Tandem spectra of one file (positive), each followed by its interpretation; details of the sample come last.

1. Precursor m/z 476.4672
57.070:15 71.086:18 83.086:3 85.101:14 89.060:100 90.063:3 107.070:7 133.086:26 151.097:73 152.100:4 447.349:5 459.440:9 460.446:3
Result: [M+NH4]+ of C28H58O4; a weak lead is 2-[2-(2-docosoxyethoxy)ethoxy]ethanol, CCCCCCCCCCCCCCCCCCCCCCOCCOCCOCCO or something close to it. (p = 0.67). Elutes at 402 s.
Peak assignments: 57.070 = C4H9+; 71.086 = C5H11+; 85.101 = C6H13+; 107.070 = C4H11O3+; 151.097 = C6H15O4+; 459.440 = C28H59O4+ (loss of NH3)
Possible structures for C28H58O4 [M+NH4]+ (probability): 2-[2-(2-docosoxyethoxy)ethoxy]ethanol, CCCCCCCCCCCCCCCCCCCCCCOCCOCCOCCO 0.67; 1-[2-[2-(2-undecoxyethoxy)ethoxy]ethoxy]undecane, CCCCCCCCCCCOCCOCCOCCOCCCCCCCCCCC 0.04; none of these 0.29

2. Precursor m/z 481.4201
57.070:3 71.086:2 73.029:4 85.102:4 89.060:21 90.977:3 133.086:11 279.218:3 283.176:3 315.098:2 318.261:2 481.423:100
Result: C28H58NaO4+; most likely C28H58O4 as [M+Na]+. No structure assigned. Likely class: Organooxygen compounds. (p = 0.90). Elutes at 403 s.
Peak assignments: 57.070 = C4H9+; 71.086 = C5H11+; 73.029 = C3H5O2+; 85.102 = C6H13+; 481.423 = C28H58NaO4+ precursor
Possible structures for C28H58O4 [M+Na]+ (probability): 2-[2-(2-docosoxyethoxy)ethoxy]ethanol, CCCCCCCCCCCCCCCCCCCCCCOCCOCCOCCO 0.44; 1-[2-[2-(2-decoxyethoxy)ethoxy]ethoxy]dodecane, CCCCCCCCCCCCOCCOCCOCCOCCCCCCCCCC 0.04; none of these 0.52

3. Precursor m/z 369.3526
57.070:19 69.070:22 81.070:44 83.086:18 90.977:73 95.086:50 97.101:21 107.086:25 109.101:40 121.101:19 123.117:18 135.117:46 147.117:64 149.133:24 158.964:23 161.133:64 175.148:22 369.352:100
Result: Composition C27H45+; not identified further. Likely class: Steroids and steroid derivatives. (p = 1.00). Elutes at 403 s.
Peak assignments: 57.070 = C4H9+; 69.070 = C5H9+; 81.070 = C6H9+; 83.086 = C6H11+; 95.086 = C7H11+; 97.101 = C7H13+; 107.086 = C8H11+; 109.101 = C8H13+; 121.101 = C9H13+; 123.117 = C9H15+; 135.117 = C10H15+; 147.117 = C11H15+; 149.133 = C11H17+; 161.133 = C12H17+; 175.148 = C13H19+; 369.352 = C27H45+ precursor

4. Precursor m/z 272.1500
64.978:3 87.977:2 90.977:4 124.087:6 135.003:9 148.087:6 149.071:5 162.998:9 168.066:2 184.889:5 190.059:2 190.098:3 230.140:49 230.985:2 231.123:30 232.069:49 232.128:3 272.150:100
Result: Tentative composition C14H18N5O+. Another ion of the same compound would help confirm this. (p = 0.73). Elutes at 404 s.
Peak assignments: 124.087 = C6H10N3+; 148.087 = C8H10N3+; 149.071 = C8H9N2O+; 190.098 = C10H12N3O+ (loss of C4H6N2); 230.140 = C12H16N5+ (loss of C2H2O); 231.123 = C12H15N4O+ (loss of C2H3N); 272.150 = C14H18N5O+ precursor

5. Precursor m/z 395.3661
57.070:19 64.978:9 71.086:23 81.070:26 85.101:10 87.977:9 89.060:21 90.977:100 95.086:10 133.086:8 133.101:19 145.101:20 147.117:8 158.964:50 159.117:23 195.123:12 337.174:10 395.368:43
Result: Composition C29H47+; not identified further. This scan alone may not settle the call. Elutes at 405 s.

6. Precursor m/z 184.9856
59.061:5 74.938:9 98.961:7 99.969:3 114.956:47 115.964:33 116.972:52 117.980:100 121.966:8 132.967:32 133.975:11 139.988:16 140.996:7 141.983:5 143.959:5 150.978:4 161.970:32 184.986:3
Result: Reads as inorganic or metal-containing ion. (p = 0.80). Elutes at 408 s.

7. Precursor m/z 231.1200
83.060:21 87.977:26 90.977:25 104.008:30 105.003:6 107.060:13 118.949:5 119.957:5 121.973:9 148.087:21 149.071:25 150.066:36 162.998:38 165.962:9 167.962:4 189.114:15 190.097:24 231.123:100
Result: Small ions: 148.087 C8H10N3+, 107.060 C6H7N2+, 83.060 C4H7N2+. Formula: undetermined. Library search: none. Elutes at 410 s.

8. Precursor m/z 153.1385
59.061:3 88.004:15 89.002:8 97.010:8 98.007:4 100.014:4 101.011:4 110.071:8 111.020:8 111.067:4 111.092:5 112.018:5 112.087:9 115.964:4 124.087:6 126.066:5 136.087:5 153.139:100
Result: Tentative composition C9H17N2+. This scan alone may not settle the call. Elutes at 410 s.

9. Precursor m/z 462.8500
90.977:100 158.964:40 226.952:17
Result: Probably not a sample metabolite as such: salt cluster ion, C4H8O10Cl2Na6K+. (p = 0.87). Elutes at 411 s.

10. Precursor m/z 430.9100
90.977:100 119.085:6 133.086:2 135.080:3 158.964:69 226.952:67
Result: Reads as inorganic or metal-containing ion. (p = 0.80). Elutes at 413 s.

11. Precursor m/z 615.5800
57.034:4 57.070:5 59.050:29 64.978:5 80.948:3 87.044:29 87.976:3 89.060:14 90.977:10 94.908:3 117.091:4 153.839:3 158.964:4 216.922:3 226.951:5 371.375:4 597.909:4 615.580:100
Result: [M+Na]+ of C38H76N2O2; probably CCCCCCCCCCCCCCCCCC(=O)NCCNC(=O)CCCCCCCCCCCCCCCCC or a near isomer. Likely class: Fatty Acyls. Another ion of the same compound would help confirm this. (p = 0.71). Elutes at 413 s.
Peak assignments: 57.034 = C3H5O+; 57.070 = C4H9+; 59.050 = C3H7O+; 87.044 = C4H7O2+; 117.091 = C6H13O2+; 615.580 = C38H76N2NaO2+ precursor

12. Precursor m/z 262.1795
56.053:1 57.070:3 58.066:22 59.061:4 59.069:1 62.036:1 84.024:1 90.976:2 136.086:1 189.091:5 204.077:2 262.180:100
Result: Tentative composition C16H24NO2+. (p = 0.64). Elutes at 415 s.
Peak assignments: 57.070 = C4H9+; 58.066 = C3H8N+; 189.091 = C12H13O2+ (loss of C4H11N); 262.180 = C16H24NO2+ precursor
Possible structures for C16H23NO2 [M+H]+ (probability): (2,2,6,6-tetramethylpiperidin-4-yl) benzoate, CC1(C)CC(OC(=O)c2ccccc2)CC(C)(C)N1 0.15; none of these 0.85

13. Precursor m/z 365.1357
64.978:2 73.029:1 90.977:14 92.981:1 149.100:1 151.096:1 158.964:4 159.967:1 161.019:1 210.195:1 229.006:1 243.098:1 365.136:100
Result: Tentative composition C20H22NaO5+. Another ion of the same compound would help confirm this. Elutes at 416 s.

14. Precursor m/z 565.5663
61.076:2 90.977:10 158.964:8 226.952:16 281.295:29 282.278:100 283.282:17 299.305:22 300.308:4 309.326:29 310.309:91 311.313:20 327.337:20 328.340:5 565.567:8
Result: [M+H]+ of C36H72N2O2; probably N-[2-(hexadecanoylamino)ethyl]octadecanamide, CCCCCCCCCCCCCCCCCC(=O)NCCNC(=O)CCCCCCCCCCCCCCC or a near isomer. Likely class: Fatty Acyls. (p = 0.73). Elutes at 416 s.
Peak assignments: 281.295 = C18H37N2+; 282.278 = C18H36NO+; 299.305 = C18H39N2O+; 309.326 = C20H41N2+; 310.309 = C20H40NO+; 327.337 = C20H43N2O+; 565.567 = C36H73N2O2+ precursor
Possible structures for C36H72N2O2 [M+H]+ (probability): N-[2-(hexadecanoylamino)ethyl]octadecanamide, CCCCCCCCCCCCCCCCCC(=O)NCCNC(=O)CCCCCCCCCCCCCCC 0.73; none of these 0.27

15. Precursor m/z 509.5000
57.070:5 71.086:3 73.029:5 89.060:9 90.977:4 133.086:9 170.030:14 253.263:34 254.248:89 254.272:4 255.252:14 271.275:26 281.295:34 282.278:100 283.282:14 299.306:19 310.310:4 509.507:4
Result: [M+H]+ of C32H64N2O2; probably N-[2-(tetradecanoylamino)ethyl]hexadecanamide, CCCCCCCCCCCCCCCC(=O)NCCNC(=O)CCCCCCCCCCCCC or a near isomer. (p = 0.78). Elutes at 416 s.
Peak assignments: 57.070 = C4H9+; 73.029 = C3H5O2+; 253.263 = C16H33N2+; 254.248 = C16H32NO+; 271.275 = C16H35N2O+; 281.295 = C18H37N2+; 282.278 = C18H36NO+; 299.306 = C18H39N2O+; 509.507 = C32H65N2O2+ precursor
Possible structures for C32H64N2O2 [M+H]+ (probability): N-[2-(tetradecanoylamino)ethyl]hexadecanamide, CCCCCCCCCCCCCCCC(=O)NCCNC(=O)CCCCCCCCCCCCC 0.78; none of these 0.22

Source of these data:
Sample origin: Homo sapiens
MS platform: Q Exactive
Study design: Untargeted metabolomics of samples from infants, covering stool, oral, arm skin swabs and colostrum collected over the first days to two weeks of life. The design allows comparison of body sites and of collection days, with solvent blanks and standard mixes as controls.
Material: oral cavity swab
Time: day 14
Extract: ethanol-water (9:1)
Method: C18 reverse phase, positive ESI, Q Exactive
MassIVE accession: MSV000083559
